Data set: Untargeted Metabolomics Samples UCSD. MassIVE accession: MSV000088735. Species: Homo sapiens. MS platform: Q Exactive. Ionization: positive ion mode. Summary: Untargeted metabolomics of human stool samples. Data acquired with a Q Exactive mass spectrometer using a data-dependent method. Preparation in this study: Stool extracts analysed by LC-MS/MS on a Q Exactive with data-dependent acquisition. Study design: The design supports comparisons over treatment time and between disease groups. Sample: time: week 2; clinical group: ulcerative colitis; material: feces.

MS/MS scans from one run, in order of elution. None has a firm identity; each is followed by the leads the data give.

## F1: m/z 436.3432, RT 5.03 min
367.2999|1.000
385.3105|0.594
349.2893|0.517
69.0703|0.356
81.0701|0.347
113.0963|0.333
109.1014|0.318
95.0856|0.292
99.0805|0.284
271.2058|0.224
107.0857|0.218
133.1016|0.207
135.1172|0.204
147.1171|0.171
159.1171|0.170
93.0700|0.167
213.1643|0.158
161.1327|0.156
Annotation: Tentative composition C26H46NO4+.
Peaks: 69.0703: C5H9+; 81.0701: C6H9+; 93.0700: C7H9+; 95.0856: C7H11+; 99.0805: C6H11O+; 107.0857: C8H11+; 109.1014: C8H13+; 113.0963: C7H13O+; 133.1016: C10H13+; 135.1172: C10H15+; 147.1171: C11H15+; 159.1171: C12H15+; 161.1327: C12H17+; 213.1643: C16H21+

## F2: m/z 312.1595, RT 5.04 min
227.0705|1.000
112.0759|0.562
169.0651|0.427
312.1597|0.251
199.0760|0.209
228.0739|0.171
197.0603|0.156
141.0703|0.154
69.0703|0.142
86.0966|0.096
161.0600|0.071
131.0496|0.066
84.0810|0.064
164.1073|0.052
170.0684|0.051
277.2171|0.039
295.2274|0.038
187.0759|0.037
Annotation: Likely Piperettine, O=C(C=CC=CC=Cc1ccc2c(c1)OCO2)N1CCCCC1 (C19H21NO3, [M+H]+). Likely class: Benzodioxoles.
Ranked candidates for C19H21NO3 [M+H]+: Piperettine, O=C(C=CC=CC=Cc1ccc2c(c1)OCO2)N1CCCCC1: 72%; none of these: 28%
Peaks: 69.0703: C5H9+; 84.0810: C5H10N+ tetrahydropyridinium (piperidine type); 86.0966: C5H12N+ from *N1CCCCC1; 112.0759: C6H10NO+ from *C(=O)N1CCCCC1; 131.0496: C9H7O+ (loss of C10H15NO2); 141.0703: C11H9+ (loss of C8H13NO3); 161.0600: C10H9O2+ (loss of C9H13NO); 164.1073: C10H14NO+ from *C=CC=CC(=O)N1CCCCC1; 169.0651: C12H9O+ (loss of C7H13NO2); 197.0603: C13H9O2+ (loss of C6H13NO); 199.0760: C13H11O2+ from *C=CC=CC=Cc1ccc2c(c1)OCO2; 227.0705: C14H11O3+ from *C(=O)C=CC=CC=Cc1ccc2c(c1)OCO2; 312.1597: C19H22NO3+ precursor

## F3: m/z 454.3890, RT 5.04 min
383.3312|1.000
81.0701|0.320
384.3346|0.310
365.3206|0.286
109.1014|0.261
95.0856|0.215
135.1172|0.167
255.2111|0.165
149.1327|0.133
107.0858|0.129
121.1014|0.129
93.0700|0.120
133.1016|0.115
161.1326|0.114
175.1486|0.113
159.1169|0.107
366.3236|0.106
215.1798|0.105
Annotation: [M+NH4]+ of C27H48O4; probably 5beta-cholestane-3alpha,7alpha,12alpha,26-tetrol, CC(CO)CCCC(C)C1CCC2C3C(O)CC4CC(O)CCC4(C)C3CC(O)C12C or a near isomer. Likely class: Steroids and steroid derivatives.
Ranked candidates for C27H48O4 [M+NH4]+: Cholestane-3,7,12,25-tetrol, CC(CCCC(C)(C)O)C1CCC2C3C(O)CC4CC(O)CCC4(C)C3CC(O)C12C: 11%; 5beta-cholestane-3alpha,7alpha,12alpha,26-tetrol, CC(CO)CCCC(C)C1CCC2C3C(O)CC4CC(O)CCC4(C)C3CC(O)C12C: 8%; 5beta-cholestane-3alpha,7alpha,12alpha,24-tetrol, CC(C)C(O)CCC(C)C1CCC2C3C(O)CC4CC(O)CCC4(C)C3CC(O)C12C: 5%; 5beta-Cholestane-3alpha,7alpha,12alpha,23-tetrol, CC(C)CC(O)CC(C)C1CCC2C3C(O)CC4CC(O)CCC4(C)C3CC(O)C12C: 3%; none of these: 73%
Peaks: 81.0701: C6H9+; 93.0700: C7H9+; 95.0856: C7H11+; 107.0858: C8H11+; 109.1014: C8H13+; 121.1014: C9H13+; 133.1016: C10H13+; 135.1172: C10H15+; 149.1327: C11H17+; 159.1169: C12H15+; 161.1326: C12H17+; 175.1486: C13H19+; 215.1798: C16H23+; 365.3206: C27H41+ (loss of H11NO4); 383.3312: C27H43O+ (loss of H9NO3)

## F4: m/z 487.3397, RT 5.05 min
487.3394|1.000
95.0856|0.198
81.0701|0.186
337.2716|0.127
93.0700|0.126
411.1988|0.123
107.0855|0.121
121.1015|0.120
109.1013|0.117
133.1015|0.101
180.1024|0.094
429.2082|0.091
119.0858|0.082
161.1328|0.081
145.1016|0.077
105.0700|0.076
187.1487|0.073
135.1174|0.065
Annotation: Ion C28H48NaO5+, likely [M+Na]+ of C28H48O5; structure open. This ion alone may not settle the call.
Peaks: 81.0701: C6H9+; 93.0700: C7H9+; 95.0856: C7H11+; 105.0700: C8H9+; 107.0855: C8H11+; 109.1013: C8H13+; 119.0858: C9H11+; 121.1015: C9H13+; 133.1015: C10H13+; 135.1174: C10H15+; 145.1016: C11H13+; 161.1328: C12H17+; 187.1487: C14H19+; 337.2716: C19H38NaO3+ (loss of C9H10O2); 487.3394: C28H48NaO5+ precursor

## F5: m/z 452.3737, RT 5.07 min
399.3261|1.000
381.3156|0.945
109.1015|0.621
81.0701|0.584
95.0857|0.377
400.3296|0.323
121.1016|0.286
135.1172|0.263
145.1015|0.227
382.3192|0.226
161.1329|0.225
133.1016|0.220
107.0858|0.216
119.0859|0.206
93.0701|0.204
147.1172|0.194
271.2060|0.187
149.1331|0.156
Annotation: Ion C27H50NO4+, likely [M+NH4]+ of C27H46O4; structure open.
Ranked candidates for C27H46O4 [M+NH4]+: 3alpha,7alpha,12alpha-trihydroxy-5beta-cholestan-26-al, CC(C=O)CCCC(C)C1CCC2C3C(O)CC4CC(O)CCC4(C)C3CC(O)C12C: 12%; 5-Cholestene-3beta,7alpha,12alpha,25-tetrol, CC(CCCC(C)(C)O)C1CCC2C3C(O)C=C4CC(O)CCC4(C)C3CC(O)C12C: 4%; CC(CCC(O)C(C)(C)O)C1CCC2C3C(O)CC4CC(=O)CCC4(C)C3CCC12C: 3%; none of these: 81%
Peaks: 81.0701: C6H9+; 93.0701: C7H9+; 95.0857: C7H11+; 107.0858: C8H11+; 109.1015: C8H13+; 119.0859: C9H11+; 121.1016: C9H13+; 133.1016: C10H13+; 135.1172: C10H15+; 145.1015: C11H13+; 147.1172: C11H15+; 149.1331: C11H17+; 161.1329: C12H17+; 381.3156: C27H41O+ (loss of H9NO3); 399.3261: C27H43O2+ (loss of 2 H2O + NH3)

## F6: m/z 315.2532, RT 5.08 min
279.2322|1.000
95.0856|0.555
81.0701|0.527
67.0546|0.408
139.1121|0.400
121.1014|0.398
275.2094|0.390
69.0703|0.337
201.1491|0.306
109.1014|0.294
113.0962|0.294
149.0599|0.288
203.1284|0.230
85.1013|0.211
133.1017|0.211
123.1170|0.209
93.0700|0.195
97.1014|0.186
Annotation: A weak lead: FA 18:1;O2, C18H34O4, [M+H]+.
Peaks: 67.0546: C5H7+; 69.0703: C5H9+; 81.0701: C6H9+; 85.1013: C6H13+; 93.0700: C7H9+; 95.0856: C7H11+; 97.1014: C7H13+; 109.1014: C8H13+; 113.0962: C7H13O+; 121.1014: C9H13+ (loss of C9H22O4); 123.1170: C9H15+ (loss of C9H20O4); 133.1017: C10H13+ (loss of C8H22O4); 139.1121: C9H15O+ (loss of C9H20O3); 201.1491: C11H21O3+ (loss of C7H14O); 203.1284: C10H19O4+ (loss of C8H16); 279.2322: C18H31O2+ (loss of 2 H2O)

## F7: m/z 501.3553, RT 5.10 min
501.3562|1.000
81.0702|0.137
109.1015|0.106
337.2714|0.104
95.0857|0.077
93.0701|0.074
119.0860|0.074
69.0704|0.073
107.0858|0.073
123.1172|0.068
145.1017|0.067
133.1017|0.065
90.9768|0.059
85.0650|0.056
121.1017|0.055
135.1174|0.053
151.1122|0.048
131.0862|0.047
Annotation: Ion C29H50NaO5+, likely [M+Na]+ of C29H50O5; structure open. This ion alone may not settle the call.
Peaks: 69.0704: C5H9+; 81.0702: C6H9+; 85.0650: C5H9O+; 93.0701: C7H9+; 95.0857: C7H11+; 107.0858: C8H11+; 109.1015: C8H13+; 119.0860: C9H11+; 121.1017: C9H13+; 123.1172: C9H15+; 131.0862: C10H11+; 133.1017: C10H13+; 135.1174: C10H15+; 145.1017: C11H13+; 151.1122: C10H15O+; 337.2714: C19H38NaO3+ (loss of C10H12O2); 501.3562: C29H50NaO5+ precursor

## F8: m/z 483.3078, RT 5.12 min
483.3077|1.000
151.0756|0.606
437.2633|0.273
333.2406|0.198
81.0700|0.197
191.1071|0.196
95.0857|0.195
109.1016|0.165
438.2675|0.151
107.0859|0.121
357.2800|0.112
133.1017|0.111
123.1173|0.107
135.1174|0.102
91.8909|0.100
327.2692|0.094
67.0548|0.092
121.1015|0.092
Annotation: Tentative composition C28H44NaO5+. A better scan would help confirm this.
Peaks: 67.0548: C5H7+; 81.0700: C6H9+; 95.0857: C7H11+; 107.0859: C8H11+; 109.1016: C8H13+; 121.1015: C9H13+; 123.1173: C9H15+; 133.1017: C10H13+; 135.1174: C10H15+; 151.0756: C9H11O2+; 191.1071: C12H15O2+; 327.2692: C23H35O+ (loss of C5H9NaO4); 333.2406: C19H34NaO3+ (loss of C9H10O2); 357.2800: C24H37O2+ (loss of C4H7NaO3); 483.3077: C28H44NaO5+ precursor

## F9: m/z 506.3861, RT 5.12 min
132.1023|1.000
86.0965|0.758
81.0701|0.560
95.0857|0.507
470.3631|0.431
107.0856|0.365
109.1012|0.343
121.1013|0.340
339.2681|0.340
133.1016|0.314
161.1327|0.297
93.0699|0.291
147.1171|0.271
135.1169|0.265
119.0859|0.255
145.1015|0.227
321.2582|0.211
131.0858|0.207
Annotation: [M+H]+ of C30H51NO5; a weak lead is Ile-CDCA, CCC(C)C(NC(=O)CCC(C)C1CCC2C3C(O)CC4CC(O)CCC4(C)C3CCC12C)C(=O)O or something close to it.
Peaks: 81.0701: C6H9+; 86.0965: C5H12N+; 93.0699: C7H9+; 95.0857: C7H11+; 107.0856: C8H11+; 109.1012: C8H13+; 119.0859: C9H11+; 121.1013: C9H13+; 131.0858: C10H11+; 132.1023: C6H14NO2+; 133.1016: C10H13+; 135.1169: C10H15+; 145.1015: C11H13+; 147.1171: C11H15+; 161.1327: C12H17+; 470.3631: C30H48NO3+ (loss of 2 H2O)

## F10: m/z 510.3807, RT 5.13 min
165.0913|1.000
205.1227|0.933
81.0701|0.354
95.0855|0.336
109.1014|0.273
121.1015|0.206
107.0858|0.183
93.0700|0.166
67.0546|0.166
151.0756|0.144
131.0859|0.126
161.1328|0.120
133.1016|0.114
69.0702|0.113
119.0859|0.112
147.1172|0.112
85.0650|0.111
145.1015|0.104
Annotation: Ion C29H52NO6+, likely [M+NH4]+ of C29H48O6; structure open.
Peaks: 67.0546: C5H7+; 69.0702: C5H9+; 81.0701: C6H9+; 85.0650: C5H9O+; 93.0700: C7H9+; 95.0855: C7H11+; 107.0858: C8H11+; 109.1014: C8H13+; 119.0859: C9H11+; 121.1015: C9H13+; 131.0859: C10H11+; 133.1016: C10H13+; 145.1015: C11H13+; 147.1172: C11H15+; 151.0756: C9H11O2+; 161.1328: C12H17+; 165.0913: C10H13O2+; 205.1227: C13H17O2+

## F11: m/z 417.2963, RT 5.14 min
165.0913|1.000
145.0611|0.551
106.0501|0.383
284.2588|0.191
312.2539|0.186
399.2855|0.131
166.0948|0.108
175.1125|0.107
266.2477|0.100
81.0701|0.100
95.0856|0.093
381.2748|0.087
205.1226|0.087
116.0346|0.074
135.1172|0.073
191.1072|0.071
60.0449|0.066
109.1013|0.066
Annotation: Ion C21H41N2O6+, likely [M+H]+ of C21H40N2O6; structure open. A better scan would help confirm this.
Ranked candidates for C21H40N2O6 [M+H]+: CCCCCCCCCCCCCC(O)CC(=O)NCC(=O)NC(CO)C(=O)O (in silico): 12%; CC(C)CCCCCCCCCCC(O)CC(=O)NCC(=O)NC(CO)C(=O)O (in silico): 5%; none of these: 83%
Peaks: 60.0449: C2H6NO+; 81.0701: C6H9+; 95.0856: C7H11+; 106.0501: C3H8NO3+; 109.1013: C8H13+; 116.0346: C4H6NO3+; 135.1172: C10H15+; 145.0611: C5H9N2O3+; 165.0913: C10H13O2+; 175.1125: C12H15O+; 191.1072: C12H15O2+; 205.1226: C13H17O2+; 266.2477: C17H32NO+ (loss of C4H9NO5); 284.2588: C17H34NO2+ (loss of C4H7NO4); 312.2539: C18H34NO3+ (loss of C3H7NO3); 381.2748: C21H37N2O4+ (loss of 2 H2O); 399.2855: C21H39N2O5+ (loss of H2O)

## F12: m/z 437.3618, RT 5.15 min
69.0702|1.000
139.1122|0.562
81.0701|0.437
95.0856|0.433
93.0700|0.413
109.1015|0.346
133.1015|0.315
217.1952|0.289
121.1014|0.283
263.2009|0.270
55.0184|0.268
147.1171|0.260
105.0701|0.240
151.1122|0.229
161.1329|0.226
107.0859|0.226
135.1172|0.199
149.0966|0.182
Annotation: Ion C27H49O4+, likely [M+H]+ of C27H48O4; structure open. Likely class: Steroids and steroid derivatives. A better scan would help confirm this.
Peaks: 55.0184: C3H3O+; 69.0702: C5H9+; 81.0701: C6H9+; 93.0700: C7H9+; 95.0856: C7H11+; 105.0701: C8H9+; 107.0859: C8H11+; 109.1015: C8H13+; 121.1014: C9H13+; 133.1015: C10H13+; 135.1172: C10H15+; 139.1122: C9H15O+; 147.1171: C11H15+; 149.0966: C10H13O+; 151.1122: C10H15O+; 161.1329: C12H17+; 217.1952: C16H25+; 263.2009: C17H27O2+ (loss of C10H22O2)

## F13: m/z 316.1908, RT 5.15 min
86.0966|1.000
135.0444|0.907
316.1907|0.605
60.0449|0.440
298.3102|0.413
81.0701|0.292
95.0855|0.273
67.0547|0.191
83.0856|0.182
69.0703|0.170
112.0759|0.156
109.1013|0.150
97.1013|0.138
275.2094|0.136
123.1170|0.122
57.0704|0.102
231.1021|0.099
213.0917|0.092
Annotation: [M+H]+ of C19H25NO3; best candidate, uncertain: piperettine, O=C(CCCCC=Cc1ccc2c(c1)OCO2)N1CCCCC1.
Ranked candidates for C19H25NO3 [M+H]+: piperettine, O=C(CCCCC=Cc1ccc2c(c1)OCO2)N1CCCCC1: 58%; none of these: 42%
Peaks: 57.0704: C4H9+; 60.0449: C2H6NO+; 67.0547: C5H7+; 69.0703: C5H9+; 81.0701: C6H9+; 83.0856: C6H11+; 86.0966: C5H12N+; 95.0855: C7H11+; 97.1013: C7H13+; 109.1013: C8H13+; 112.0759: C6H10NO+; 123.1170: C9H15+ (loss of C10H11NO3); 135.0444: C8H7O2+ (loss of C11H19NO); 213.0917: C14H13O2+ (loss of C5H13NO); 231.1021: C14H15O3+ (loss of C5H11N); 316.1907: C19H26NO3+ precursor

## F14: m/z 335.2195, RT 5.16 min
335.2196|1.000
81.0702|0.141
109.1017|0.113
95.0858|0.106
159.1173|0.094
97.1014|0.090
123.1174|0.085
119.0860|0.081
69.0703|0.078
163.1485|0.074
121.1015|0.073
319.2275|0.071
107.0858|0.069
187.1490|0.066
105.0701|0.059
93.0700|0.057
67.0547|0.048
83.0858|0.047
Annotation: Ion C18H32NaO4+, likely [M+Na]+ of C18H32O4; structure open. This ion alone may not settle the call.
Peaks: 67.0547: C5H7+; 69.0703: C5H9+; 81.0702: C6H9+; 83.0858: C6H11+; 93.0700: C7H9+; 95.0858: C7H11+; 97.1014: C7H13+; 105.0701: C8H9+; 107.0858: C8H11+; 109.1017: C8H13+; 119.0860: C9H11+; 121.1015: C9H13+; 123.1174: C9H15+; 159.1173: C12H15+ (loss of C6H17NaO4); 163.1485: C12H19+ (loss of C6H13NaO4); 335.2196: C18H32NaO4+ precursor

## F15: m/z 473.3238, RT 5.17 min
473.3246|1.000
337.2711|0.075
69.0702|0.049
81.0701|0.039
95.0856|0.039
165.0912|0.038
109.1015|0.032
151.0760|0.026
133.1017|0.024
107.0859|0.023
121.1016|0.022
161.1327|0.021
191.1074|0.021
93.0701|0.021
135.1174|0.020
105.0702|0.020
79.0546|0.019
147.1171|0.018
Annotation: Ion C27H46NaO5+, likely [M+Na]+ of C27H46O5; structure open.
Peaks: 69.0702: C5H9+; 79.0546: C6H7+; 81.0701: C6H9+; 93.0701: C7H9+; 95.0856: C7H11+; 105.0702: C8H9+; 107.0859: C8H11+; 109.1015: C8H13+; 121.1016: C9H13+; 133.1017: C10H13+; 135.1174: C10H15+; 147.1171: C11H15+; 151.0760: C9H11O2+; 161.1327: C12H17+; 165.0912: C10H13O2+; 191.1074: C12H15O2+; 337.2711: C19H38NaO3+ (loss of C8H8O2); 473.3246: C27H46NaO5+ precursor
